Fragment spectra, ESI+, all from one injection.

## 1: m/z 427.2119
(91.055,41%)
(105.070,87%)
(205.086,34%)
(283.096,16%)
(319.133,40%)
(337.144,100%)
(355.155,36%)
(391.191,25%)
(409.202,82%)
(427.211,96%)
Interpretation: Ion formula probably C25H31O6+. Confidence 0.89. Retention 263 s.
Peaks:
- 427.211 C25H31O6+ precursor
- 409.202 C25H29O5+ loss of H2O
- 391.191 C25H27O4+ loss of 2 H2O
- 355.155 C21H23O5+ loss of C4H8O
- 337.144 C21H21O4+ loss of C4H10O2
- 205.086 C12H13O3+
- 105.070 C8H9+
- 91.055 C7H7+

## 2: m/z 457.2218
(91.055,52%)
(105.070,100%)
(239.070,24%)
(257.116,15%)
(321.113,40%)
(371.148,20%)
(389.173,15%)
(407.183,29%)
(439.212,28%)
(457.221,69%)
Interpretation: Fragments with one fitting formula: 105.070 C8H9+, 91.055 C7H7+. Commonly read as 91.055 (benzyl or tropylium), though other structures fit. Retention 264 s.

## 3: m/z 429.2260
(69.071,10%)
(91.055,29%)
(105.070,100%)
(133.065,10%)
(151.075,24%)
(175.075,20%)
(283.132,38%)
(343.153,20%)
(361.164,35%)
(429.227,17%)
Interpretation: Neutral losses: C5H8 to 361.164. Fragments with one fitting formula: 105.070 C8H9+, 91.055 C7H7+, 69.071 C5H9+. Commonly read as 91.055 (benzyl or tropylium), though other structures fit. Retention 266 s.

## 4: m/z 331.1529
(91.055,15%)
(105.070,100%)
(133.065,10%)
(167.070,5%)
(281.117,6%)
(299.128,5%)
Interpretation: Likely formula C19H22O5 ([M+H]+, ion C19H23O5+). Confidence 0.74. Retention 266 s.
Peaks:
- 167.070 C9H11O3+
- 133.065 C9H9O+
- 105.070 C8H9+
- 91.055 C7H7+

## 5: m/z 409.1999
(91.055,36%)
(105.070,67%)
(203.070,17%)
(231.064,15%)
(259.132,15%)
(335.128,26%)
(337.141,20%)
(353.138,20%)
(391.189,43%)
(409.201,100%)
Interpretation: Ion formula probably C25H29O5+. Another ion of the same compound would help confirm this. Retention 267 s.

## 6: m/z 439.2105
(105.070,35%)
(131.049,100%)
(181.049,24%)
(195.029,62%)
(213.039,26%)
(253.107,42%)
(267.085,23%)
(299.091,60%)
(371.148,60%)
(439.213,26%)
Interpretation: Likely formula C26H30O6 ([M+H]+, ion C26H31O6+). Confidence 0.85. Retention 267 s.
Peaks:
- 439.213 C26H31O6+ precursor
- 253.107 C13H17O5+
- 195.029 C9H7O5+
- 131.049 C9H7O+
- 105.070 C8H9+

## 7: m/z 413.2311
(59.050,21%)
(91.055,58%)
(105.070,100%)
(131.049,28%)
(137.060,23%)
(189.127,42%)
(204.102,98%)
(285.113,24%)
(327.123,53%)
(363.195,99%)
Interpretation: Ion formula probably C25H33O5+. This scan alone may not settle the call. Confidence 0.70. Retention 267 s.
Peaks:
- 327.123 C19H19O5+ loss of C6H14
- 285.113 C17H17O4+
- 189.127 C13H17O+
- 137.060 C8H9O2+
- 131.049 C9H7O+
- 105.070 C8H9+
- 91.055 C7H7+
- 59.050 C3H7O+

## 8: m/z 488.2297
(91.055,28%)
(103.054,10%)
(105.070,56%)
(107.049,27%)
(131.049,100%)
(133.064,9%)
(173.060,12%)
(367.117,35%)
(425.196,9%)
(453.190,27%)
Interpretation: Fragments with one fitting formula: 107.049 C7H7O+, 105.070 C8H9+, 103.054 C8H7+, 91.055 C7H7+. Commonly read as 91.055 (benzyl or tropylium), though other structures fit. Retention 268 s.

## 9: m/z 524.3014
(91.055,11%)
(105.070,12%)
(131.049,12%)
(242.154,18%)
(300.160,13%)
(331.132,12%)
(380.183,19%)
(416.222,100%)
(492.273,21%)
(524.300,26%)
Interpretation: Ion formula probably C31H42NO6+. Another ion of the same compound would help confirm this. Confidence 0.85. Retention 268 s.
Peaks:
- 524.300 C31H42NO6+ precursor
- 416.222 C24H32O6+•
- 300.160 C18H22NO3+
- 131.049 C9H7O+
- 105.070 C8H9+
- 91.055 C7H7+

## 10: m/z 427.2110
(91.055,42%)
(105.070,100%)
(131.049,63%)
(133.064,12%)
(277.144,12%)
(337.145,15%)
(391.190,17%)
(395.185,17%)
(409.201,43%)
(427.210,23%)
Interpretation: Ion formula probably C25H31O6+. Confidence 0.56. Retention 269 s.
Peaks:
- 427.210 C25H31O6+ precursor
- 391.190 C25H27O4+ loss of 2 H2O
- 337.145 C21H21O4+ loss of C4H10O2
- 277.144 C16H21O4+
- 133.064 C9H9O+
- 131.049 C9H7O+
- 105.070 C8H9+
- 91.055 C7H7+

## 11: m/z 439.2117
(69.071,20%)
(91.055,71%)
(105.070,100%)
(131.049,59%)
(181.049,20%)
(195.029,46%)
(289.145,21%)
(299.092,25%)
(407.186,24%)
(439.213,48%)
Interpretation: Likely formula C26H30O6 ([M+H]+, ion C26H31O6+). Confidence 0.80. Retention 269 s.
Peaks:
- 439.213 C26H31O6+ precursor
- 407.186 C25H27O5+ loss of CH4O
- 299.092 C17H15O5+
- 289.145 C17H21O4+
- 195.029 C9H7O5+
- 181.049 C9H9O4+
- 131.049 C9H7O+
- 105.070 C8H9+
- 91.055 C7H7+
- 69.071 C5H9+

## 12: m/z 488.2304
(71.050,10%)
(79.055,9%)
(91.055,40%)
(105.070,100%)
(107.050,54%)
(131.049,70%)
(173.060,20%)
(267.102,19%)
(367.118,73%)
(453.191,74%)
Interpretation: Fragments with one fitting formula: 107.050 C7H7O+, 105.070 C8H9+, 91.055 C7H7+, 79.055 C6H7+, 71.050 C4H7O+. Commonly read as 91.055 (benzyl or tropylium), though other structures fit. Retention 270 s.

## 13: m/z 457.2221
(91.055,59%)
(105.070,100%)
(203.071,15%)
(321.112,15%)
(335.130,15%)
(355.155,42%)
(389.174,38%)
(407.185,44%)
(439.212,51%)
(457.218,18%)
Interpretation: Ion formula probably C26H33O7+. Confidence 0.90. Retention 271 s.
Peaks:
- 439.212 C26H31O6+ loss of H2O
- 355.155 C21H23O5+
- 203.071 C12H11O3+
- 105.070 C8H9+
- 91.055 C7H7+

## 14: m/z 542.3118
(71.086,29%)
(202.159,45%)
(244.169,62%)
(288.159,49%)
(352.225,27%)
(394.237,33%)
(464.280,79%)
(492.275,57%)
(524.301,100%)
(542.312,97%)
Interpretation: Likely formula C31H43NO7 ([M+H]+, ion C31H44NO7+). Confidence 0.86. Retention 271 s.
Peaks:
- 542.312 C31H44NO7+ precursor
- 524.301 C31H42NO6+ loss of H2O
- 492.275 C30H38NO5+ loss of CH6O2
- 464.280 C29H38NO4+ loss of C2H6O3
- 394.237 C22H34O6+•
- 352.225 C20H32O5+•
- 202.159 C14H20N+
- 71.086 C5H11+

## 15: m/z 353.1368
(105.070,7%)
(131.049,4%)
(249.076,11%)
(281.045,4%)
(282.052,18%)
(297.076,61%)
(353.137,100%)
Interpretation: Neutral losses: C4H8 to 297.076. Fragments with one fitting formula: 105.070 C8H9+. Tentative formulas, best first: C21H21O5+ (score 0.39, explains 84%). Retention 271 s.

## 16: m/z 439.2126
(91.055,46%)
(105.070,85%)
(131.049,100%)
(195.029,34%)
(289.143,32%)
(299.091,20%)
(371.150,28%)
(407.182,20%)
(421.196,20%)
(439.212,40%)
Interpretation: Ion formula probably C26H31O6+. This scan alone may not settle the call. Confidence 0.81. Retention 272 s.
Peaks:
- 439.212 C26H31O6+ precursor
- 371.150 C21H23O6+ loss of C5H8
- 195.029 C9H7O5+
- 131.049 C9H7O+
- 105.070 C8H9+
- 91.055 C7H7+

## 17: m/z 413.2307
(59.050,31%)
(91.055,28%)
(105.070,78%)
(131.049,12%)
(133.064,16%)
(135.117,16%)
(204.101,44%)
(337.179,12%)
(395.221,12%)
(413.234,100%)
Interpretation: Ion formula probably C25H33O5+. Confidence 0.72. Retention 273 s.
Peaks:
- 413.234 C25H33O5+ precursor
- 135.117 C10H15+
- 133.064 C9H9O+
- 131.049 C9H7O+
- 105.070 C8H9+
- 91.055 C7H7+
- 59.050 C3H7O+

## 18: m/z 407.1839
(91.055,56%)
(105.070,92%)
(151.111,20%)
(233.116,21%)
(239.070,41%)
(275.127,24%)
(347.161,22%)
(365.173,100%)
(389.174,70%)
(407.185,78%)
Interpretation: Ion formula probably C25H27O5+. This scan alone may not settle the call. Retention 273 s.

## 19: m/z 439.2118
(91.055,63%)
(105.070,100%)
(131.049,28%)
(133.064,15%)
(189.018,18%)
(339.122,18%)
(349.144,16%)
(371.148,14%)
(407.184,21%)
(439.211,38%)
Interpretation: Ion formula probably C26H31O6+. Confidence 0.83. Retention 274 s.
Peaks:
- 439.211 C26H31O6+ precursor
- 349.144 C22H21O4+ loss of C4H10O2
- 133.064 C9H9O+
- 131.049 C9H7O+
- 105.070 C8H9+
- 91.055 C7H7+

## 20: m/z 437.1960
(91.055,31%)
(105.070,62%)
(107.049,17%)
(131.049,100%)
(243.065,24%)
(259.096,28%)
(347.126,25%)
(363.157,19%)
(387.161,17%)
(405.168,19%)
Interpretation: Fragments with one fitting formula: 107.049 C7H7O+, 105.070 C8H9+, 91.055 C7H7+. Commonly read as 91.055 (benzyl or tropylium), though other structures fit. Retention 275 s.

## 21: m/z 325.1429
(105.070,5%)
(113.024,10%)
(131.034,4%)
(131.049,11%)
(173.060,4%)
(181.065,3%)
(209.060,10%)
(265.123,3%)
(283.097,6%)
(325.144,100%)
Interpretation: Ion formula probably C20H21O4+. Confidence 0.80. Retention 276 s.
Peaks:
- 325.144 C20H21O4+ precursor
- 283.097 C17H15O4+ loss of C3H6
- 265.123 C18H17O2+ loss of C2H4O2
- 209.060 C14H9O2+
- 181.065 C13H9O+
- 173.060 C11H9O2+
- 131.049 C9H7O+
- 131.034 C5H7O4+
- 113.024 C5H5O3+
- 105.070 C8H9+

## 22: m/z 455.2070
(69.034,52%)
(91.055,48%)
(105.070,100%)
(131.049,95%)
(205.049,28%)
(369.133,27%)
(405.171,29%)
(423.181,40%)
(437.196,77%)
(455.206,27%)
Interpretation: Ion formula probably C26H31O7+. Confidence 0.86. Retention 276 s.
Peaks:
- 455.206 C26H31O7+ precursor
- 437.196 C26H29O6+ loss of H2O
- 423.181 C25H27O6+ loss of CH4O
- 405.171 C25H25O5+ loss of CH6O2
- 369.133 C21H21O6+ loss of C5H10O
- 205.049 C11H9O4+
- 131.049 C9H7O+
- 105.070 C8H9+
- 91.055 C7H7+
- 69.034 C4H5O+

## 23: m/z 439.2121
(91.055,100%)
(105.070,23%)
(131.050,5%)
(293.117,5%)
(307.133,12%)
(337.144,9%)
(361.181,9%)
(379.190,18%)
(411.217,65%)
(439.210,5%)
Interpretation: Ion formula probably C26H31O6+. This scan alone may not settle the call. Confidence 0.81. Retention 276 s.
Peaks:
- 439.210 C26H31O6+ precursor
- 411.217 C25H31O5+ loss of CO
- 379.190 C24H27O4+ loss of C2H4O2
- 361.181 C24H25O3+ loss of C2H6O3
- 337.144 C21H21O4+
- 131.050 C9H7O+
- 105.070 C8H9+
- 91.055 C7H7+

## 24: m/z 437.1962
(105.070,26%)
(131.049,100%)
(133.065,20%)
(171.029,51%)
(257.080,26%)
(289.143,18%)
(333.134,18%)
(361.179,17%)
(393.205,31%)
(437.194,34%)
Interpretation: Ion formula probably C26H29O6+. This scan alone may not settle the call. Confidence 0.71. Retention 278 s.
Peaks:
- 437.194 C26H29O6+ precursor
- 333.134 C18H21O6+
- 171.029 C7H7O5+
- 133.065 C9H9O+
- 131.049 C9H7O+
- 105.070 C8H9+

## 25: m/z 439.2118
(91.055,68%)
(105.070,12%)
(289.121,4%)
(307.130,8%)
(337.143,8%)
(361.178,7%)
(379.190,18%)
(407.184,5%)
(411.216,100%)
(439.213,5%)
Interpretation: Ion formula probably C26H31O6+. This scan alone may not settle the call. Retention 279 s.

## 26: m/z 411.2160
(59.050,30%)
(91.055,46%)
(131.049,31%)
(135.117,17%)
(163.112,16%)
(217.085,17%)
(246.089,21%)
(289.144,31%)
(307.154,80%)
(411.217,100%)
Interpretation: Ion formula probably C25H31O5+. Confidence 0.81. Retention 280 s.
Peaks:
- 411.217 C25H31O5+ precursor
- 307.154 C17H23O5+
- 289.144 C17H21O4+
- 246.089 C14H14O4+•
- 163.112 C11H15O+
- 135.117 C10H15+
- 131.049 C9H7O+
- 91.055 C7H7+
- 59.050 C3H7O+

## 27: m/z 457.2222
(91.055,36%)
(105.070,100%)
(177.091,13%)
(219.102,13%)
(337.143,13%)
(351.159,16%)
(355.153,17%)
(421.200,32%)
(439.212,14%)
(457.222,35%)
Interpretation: Ion formula probably C26H33O7+. Confidence 0.80. Retention 281 s.
Peaks:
- 457.222 C26H33O7+ precursor
- 439.212 C26H31O6+ loss of H2O
- 351.159 C22H23O4+
- 337.143 C21H21O4+
- 219.102 C13H15O3+
- 177.091 C11H13O2+
- 105.070 C8H9+
- 91.055 C7H7+

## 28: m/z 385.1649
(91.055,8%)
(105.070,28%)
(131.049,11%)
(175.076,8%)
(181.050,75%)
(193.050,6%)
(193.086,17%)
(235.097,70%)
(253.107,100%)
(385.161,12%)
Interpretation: Ion formula probably C22H25O6+. Confidence 0.82. Retention 282 s.
Peaks:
- 253.107 C13H17O5+
- 235.097 C13H15O4+
- 193.086 C11H13O3+
- 193.050 C10H9O4+
- 181.050 C9H9O4+
- 175.076 C11H11O2+
- 131.049 C9H7O+
- 105.070 C8H9+
- 91.055 C7H7+

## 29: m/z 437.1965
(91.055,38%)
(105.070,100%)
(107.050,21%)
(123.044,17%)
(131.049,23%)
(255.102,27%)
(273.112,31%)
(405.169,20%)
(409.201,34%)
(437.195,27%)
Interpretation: Ion formula probably C26H29O6+. Confidence 0.72. Retention 282 s.
Peaks:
- 437.195 C26H29O6+ precursor
- 409.201 C25H29O5+ loss of CO
- 273.112 C16H17O4+
- 255.102 C16H15O3+
- 131.049 C9H7O+
- 123.044 C7H7O2+
- 107.050 C7H7O+
- 105.070 C8H9+
- 91.055 C7H7+

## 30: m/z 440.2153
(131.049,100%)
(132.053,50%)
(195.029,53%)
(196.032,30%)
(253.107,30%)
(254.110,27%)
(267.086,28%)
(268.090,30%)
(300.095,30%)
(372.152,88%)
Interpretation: Likely formula C26H30O6 ([M+H]+, ion C26H31O6+). The selected precursor is its M+1 isotope peak. Confidence 0.76. Retention 283 s.

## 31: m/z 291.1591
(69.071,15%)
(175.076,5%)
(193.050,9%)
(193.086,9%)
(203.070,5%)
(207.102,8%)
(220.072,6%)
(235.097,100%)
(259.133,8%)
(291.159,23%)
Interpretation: Likely formula C17H22O4 ([M+H]+, ion C17H23O4+). Confidence 0.74. Retention 284 s.
Peaks:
- 291.159 C17H23O4+ precursor
- 235.097 C13H15O4+ loss of C4H8
- 207.102 C12H15O3+ loss of C5H8O
- 203.070 C12H11O3+ loss of C5H12O
- 193.086 C11H13O3+ loss of C6H10O
- 193.050 C10H9O4+ loss of C7H14
- 175.076 C11H11O2+
- 69.071 C5H9+

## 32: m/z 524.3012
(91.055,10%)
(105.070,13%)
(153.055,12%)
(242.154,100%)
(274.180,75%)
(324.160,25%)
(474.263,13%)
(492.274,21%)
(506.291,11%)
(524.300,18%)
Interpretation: Ion formula probably C31H42NO6+. This scan alone may not settle the call. Retention 284 s.

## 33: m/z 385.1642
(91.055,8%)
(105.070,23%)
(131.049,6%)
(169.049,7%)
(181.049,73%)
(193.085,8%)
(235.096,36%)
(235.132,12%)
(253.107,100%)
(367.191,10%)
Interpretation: Ion formula probably C22H25O6+. Retention 285 s.

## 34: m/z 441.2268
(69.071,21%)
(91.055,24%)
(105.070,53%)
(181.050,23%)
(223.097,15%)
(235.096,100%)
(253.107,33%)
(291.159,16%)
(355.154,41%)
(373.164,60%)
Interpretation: Likely formula C26H32O6 ([M+H]+, ion C26H33O6+). Retention 285 s.

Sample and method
Organism: Secamone ligustrifolia
Mass spectrometer: Q Exactive
Preparation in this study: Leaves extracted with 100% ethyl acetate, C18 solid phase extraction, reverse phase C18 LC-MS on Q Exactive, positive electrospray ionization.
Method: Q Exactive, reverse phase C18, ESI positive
Material: leaves
Extract: ethyl acetate (100%)
Data set: sdiv ecometabolomics toydataset
Repository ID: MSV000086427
